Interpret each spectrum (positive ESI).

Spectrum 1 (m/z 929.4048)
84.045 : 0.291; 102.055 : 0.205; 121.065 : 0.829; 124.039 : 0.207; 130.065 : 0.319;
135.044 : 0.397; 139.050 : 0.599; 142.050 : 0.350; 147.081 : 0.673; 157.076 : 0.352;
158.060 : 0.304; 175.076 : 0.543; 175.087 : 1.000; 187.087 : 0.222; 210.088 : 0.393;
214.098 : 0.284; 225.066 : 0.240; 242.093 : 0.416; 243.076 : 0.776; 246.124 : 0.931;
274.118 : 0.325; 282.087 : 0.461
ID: Ion C46H57N8O13+, likely [M+H]+ of C46H56N8O13; structure open. A better scan would help confirm this. Estimated probability 0.73. Eluted at 3.5 min.
Fragment ions: 282.087 C15H12N3O3+ | 274.118 C14H16N3O3+ | 246.124 C13H16N3O2+ | 243.076 C13H11N2O3+ | 242.093 C13H12N3O2+ | 225.066 C13H9N2O2+ | 214.098 C12H12N3O+ | 210.088 C9H12N3O3+ | 187.087 C11H11N2O+ | 175.087 C10H11N2O+ | 175.076 C11H11O2+ | 158.060 C10H8NO+ | 157.076 C10H9N2+ | 147.081 C10H11O+ | 142.050 C6H8NO3+ | 139.050 C6H7N2O2+ | 135.044 C8H7O2+ | 130.065 C9H8N+ | 124.039 C6H6NO2+ | 121.065 C8H9O+ | 102.055 C4H8NO2+ | 84.045 C4H6NO+

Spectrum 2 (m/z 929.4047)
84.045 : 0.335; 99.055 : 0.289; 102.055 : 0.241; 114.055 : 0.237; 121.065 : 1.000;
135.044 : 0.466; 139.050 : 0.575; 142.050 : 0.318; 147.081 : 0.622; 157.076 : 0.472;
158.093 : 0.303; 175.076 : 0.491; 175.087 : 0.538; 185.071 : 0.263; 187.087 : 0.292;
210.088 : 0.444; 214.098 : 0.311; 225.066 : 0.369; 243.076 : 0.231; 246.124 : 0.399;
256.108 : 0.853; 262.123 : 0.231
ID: Tentative composition C46H57N8O13+. Another ion of the same compound would help confirm this. Estimated probability 0.64. Eluted at 3.3 min.
Fragment ions: 262.123 C18H16NO+ | 256.108 C14H14N3O2+ | 246.124 C13H16N3O2+ | 243.076 C13H11N2O3+ | 225.066 C13H9N2O2+ | 214.098 C12H12N3O+ | 210.088 C9H12N3O3+ | 187.087 C11H11N2O+ | 185.071 C11H9N2O+ | 175.087 C10H11N2O+ | 175.076 C11H11O2+ | 158.093 C6H12N3O2+ | 157.076 C10H9N2+ | 147.081 C10H11O+ | 142.050 C6H8NO3+ | 139.050 C6H7N2O2+ | 135.044 C8H7O2+ | 121.065 C8H9O+ | 114.055 C5H8NO2+ | 102.055 C4H8NO2+ | 99.055 C4H7N2O+ | 84.045 C4H6NO+

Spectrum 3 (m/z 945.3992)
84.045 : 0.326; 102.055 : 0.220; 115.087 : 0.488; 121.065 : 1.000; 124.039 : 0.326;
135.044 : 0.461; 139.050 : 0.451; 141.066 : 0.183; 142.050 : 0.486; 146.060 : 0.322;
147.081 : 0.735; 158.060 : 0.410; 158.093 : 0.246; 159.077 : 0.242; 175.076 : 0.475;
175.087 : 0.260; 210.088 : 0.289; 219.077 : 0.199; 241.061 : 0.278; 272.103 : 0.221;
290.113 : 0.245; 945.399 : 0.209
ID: Tentative composition C46H57N8O14+. Estimated probability 0.65. Eluted at 3.2 min.
Fragment ions: 945.399 C46H57N8O14+ (precursor) | 290.113 C14H16N3O4+ | 272.103 C14H14N3O3+ | 241.061 C13H9N2O3+ | 219.077 C11H11N2O3+ | 210.088 C9H12N3O3+ | 175.087 C10H11N2O+ | 175.076 C11H11O2+ | 159.077 C6H11N2O3+ | 158.093 C6H12N3O2+ | 158.060 C10H8NO+ | 147.081 C10H11O+ | 146.060 C9H8NO+ | 142.050 C6H8NO3+ | 141.066 C6H9N2O2+ | 139.050 C6H7N2O2+ | 135.044 C8H7O2+ | 124.039 C6H6NO2+ | 121.065 C8H9O+ | 115.087 C5H11N2O+ | 102.055 C4H8NO2+ | 84.045 C4H6NO+

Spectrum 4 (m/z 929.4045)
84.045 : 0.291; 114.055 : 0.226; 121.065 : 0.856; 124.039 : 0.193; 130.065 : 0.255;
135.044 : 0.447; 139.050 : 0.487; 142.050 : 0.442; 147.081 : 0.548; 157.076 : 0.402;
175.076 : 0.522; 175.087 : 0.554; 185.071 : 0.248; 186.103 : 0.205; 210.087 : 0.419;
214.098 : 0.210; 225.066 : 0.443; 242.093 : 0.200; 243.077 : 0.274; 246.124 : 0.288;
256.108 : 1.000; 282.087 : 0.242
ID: Tentative composition C46H57N8O13+. Another ion of the same compound would help confirm this. Estimated probability 0.66. Eluted at 3.2 min.
Fragment ions: 282.087 C15H12N3O3+ | 256.108 C14H14N3O2+ | 246.124 C13H16N3O2+ | 243.077 C13H11N2O3+ | 242.093 C13H12N3O2+ | 225.066 C13H9N2O2+ | 214.098 C12H12N3O+ | 210.087 C9H12N3O3+ | 186.103 C11H12N3+ | 185.071 C11H9N2O+ | 175.087 C10H11N2O+ | 175.076 C11H11O2+ | 157.076 C10H9N2+ | 147.081 C10H11O+ | 142.050 C6H8NO3+ | 139.050 C6H7N2O2+ | 135.044 C8H7O2+ | 130.065 C9H8N+ | 124.039 C6H6NO2+ | 121.065 C8H9O+ | 114.055 C5H8NO2+ | 84.045 C4H6NO+

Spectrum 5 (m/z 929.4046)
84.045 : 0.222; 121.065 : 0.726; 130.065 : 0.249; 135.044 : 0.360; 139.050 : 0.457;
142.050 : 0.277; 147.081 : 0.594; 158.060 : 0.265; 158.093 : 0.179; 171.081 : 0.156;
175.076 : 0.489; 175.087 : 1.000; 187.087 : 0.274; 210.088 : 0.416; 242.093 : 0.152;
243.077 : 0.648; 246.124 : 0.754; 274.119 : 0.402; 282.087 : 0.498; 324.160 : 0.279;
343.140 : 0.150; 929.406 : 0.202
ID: Tentative composition C46H57N8O13+. A better scan would help confirm this. Estimated probability 0.77. Eluted at 3.4 min.
Fragment ions: 929.406 C46H57N8O13+ (precursor) | 324.160 C20H22NO3+ | 282.087 C15H12N3O3+ | 274.119 C14H16N3O3+ | 246.124 C13H16N3O2+ | 243.077 C13H11N2O3+ | 242.093 C13H12N3O2+ | 210.088 C9H12N3O3+ | 187.087 C11H11N2O+ | 175.087 C10H11N2O+ | 175.076 C11H11O2+ | 171.081 C12H11O+ | 158.093 C6H12N3O2+ | 158.060 C10H8NO+ | 147.081 C10H11O+ | 142.050 C6H8NO3+ | 139.050 C6H7N2O2+ | 135.044 C8H7O2+ | 130.065 C9H8N+ | 121.065 C8H9O+ | 84.045 C4H6NO+

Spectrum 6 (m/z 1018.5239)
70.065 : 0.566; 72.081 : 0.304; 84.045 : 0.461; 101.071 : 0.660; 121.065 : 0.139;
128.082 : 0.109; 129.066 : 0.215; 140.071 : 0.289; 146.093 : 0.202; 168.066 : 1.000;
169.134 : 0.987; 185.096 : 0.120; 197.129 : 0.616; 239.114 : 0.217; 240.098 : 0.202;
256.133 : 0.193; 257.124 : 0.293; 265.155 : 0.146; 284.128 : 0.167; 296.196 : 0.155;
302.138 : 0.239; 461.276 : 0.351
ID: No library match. Formula: undetermined. Low-mass fragments fit 169.134 C9H17N2O+, 168.066 C8H10NO3+, 140.071 C7H10NO2+, 129.066 C5H9N2O2+, 128.082 C5H10N3O+, 121.065 C8H9O+, 101.071 C4H9N2O+, 84.045 C4H6NO+, 72.081 C4H10N+, 70.065 C4H8N+. Commonly read as 84.045 (glutamate or glutamine fragment), 70.065 (proline immonium), though other structures fit. Eluted at 3.6 min.

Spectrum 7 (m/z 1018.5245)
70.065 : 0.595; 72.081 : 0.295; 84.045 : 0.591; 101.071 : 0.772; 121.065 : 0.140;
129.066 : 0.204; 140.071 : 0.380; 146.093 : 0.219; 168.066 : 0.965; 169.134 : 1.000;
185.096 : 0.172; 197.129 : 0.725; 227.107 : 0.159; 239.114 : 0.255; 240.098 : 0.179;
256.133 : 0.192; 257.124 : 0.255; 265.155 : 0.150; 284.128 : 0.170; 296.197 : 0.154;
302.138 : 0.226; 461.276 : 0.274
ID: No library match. Formula: undetermined. Low-mass fragments fit 169.134 C9H17N2O+, 168.066 C8H10NO3+, 140.071 C7H10NO2+, 129.066 C5H9N2O2+, 121.065 C8H9O+, 101.071 C4H9N2O+, 84.045 C4H6NO+, 72.081 C4H10N+, 70.065 C4H8N+. Commonly read as 84.045 (glutamate or glutamine fragment), 70.065 (proline immonium), though other structures fit. Eluted at 3.4 min.

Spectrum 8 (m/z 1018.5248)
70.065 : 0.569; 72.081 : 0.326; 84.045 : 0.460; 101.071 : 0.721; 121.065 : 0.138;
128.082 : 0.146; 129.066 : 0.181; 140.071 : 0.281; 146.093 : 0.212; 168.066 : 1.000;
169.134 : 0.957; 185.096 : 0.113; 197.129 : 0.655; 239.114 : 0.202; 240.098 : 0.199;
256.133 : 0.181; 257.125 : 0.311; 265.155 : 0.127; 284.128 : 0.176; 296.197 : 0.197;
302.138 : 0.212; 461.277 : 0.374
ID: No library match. Formula: undetermined. Low-mass fragments fit 169.134 C9H17N2O+, 168.066 C8H10NO3+, 140.071 C7H10NO2+, 129.066 C5H9N2O2+, 121.065 C8H9O+, 101.071 C4H9N2O+, 84.045 C4H6NO+, 72.081 C4H10N+, 70.065 C4H8N+. Commonly read as 84.045 (glutamate or glutamine fragment), 70.065 (proline immonium), though other structures fit. Eluted at 3.5 min.

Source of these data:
Source: Methylobacter tundripaludum
MS platform: Q-Exactive
Study design: Non-targeted MS/MS screening of natural products from the methanotroph Methylobacter tundripaludum. Wild type, a knockout mutant and 15N-labelled cultures were analysed, along with chromatographic fractions for structure elucidation.
Preparation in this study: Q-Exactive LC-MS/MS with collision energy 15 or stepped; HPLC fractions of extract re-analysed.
Sample: method: stepped collision energy
Study: Methylobacter Natural Product Discovery
